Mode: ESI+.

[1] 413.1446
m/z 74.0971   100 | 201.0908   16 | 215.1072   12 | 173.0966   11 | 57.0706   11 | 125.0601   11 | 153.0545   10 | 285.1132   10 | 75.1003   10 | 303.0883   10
Best ion formula, uncertain: C19H25O10+. Some main peaks are unassigned, so the spectrum may be mixed. Retention 2.9 min.

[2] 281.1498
m/z 281.1493   100 = C14H21N2O4+ precursor | 192.1019   31 = C11H14NO2+ (C3H7NO2 lost) | 217.0849   28 | 152.0708   26 = C8H10NO2+ (C6H11NO2 lost) | 124.0761   26 = C7H10NO+ (C7H11NO3 lost) | 147.0806   25 = C10H11O+ (C4H10N2O3 lost) | 175.0754   24 = C11H11O2+ (C3H10N2O2 lost) | 189.0906   24 | 161.0959   24 = C11H13O+ (C3H8N2O3 lost) | 263.1381   22
Best ion formula, uncertain: C14H21N2O4+. This scan alone may not settle the call. (p = 0.90). Retention 2.9 min.

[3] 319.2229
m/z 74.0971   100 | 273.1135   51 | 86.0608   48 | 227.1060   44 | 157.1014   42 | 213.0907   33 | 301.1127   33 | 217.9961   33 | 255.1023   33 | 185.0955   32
Fragments with one fitting formula: 86.0608 C4H8NO+, 74.0971 C4H12N+. Formula: undetermined. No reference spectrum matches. Retention 2.9 min.

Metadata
Source given for the study: environmental samples
Instrument: Q Exactive HF
Preparation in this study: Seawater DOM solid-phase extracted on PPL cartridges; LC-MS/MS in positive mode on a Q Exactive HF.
Material: seawater dissolved organic matter
Extract: PPL solid-phase extraction
Setting: incubation experiment E2
Method: LC-MS/MS positive mode, Q Exactive HF
Dataset: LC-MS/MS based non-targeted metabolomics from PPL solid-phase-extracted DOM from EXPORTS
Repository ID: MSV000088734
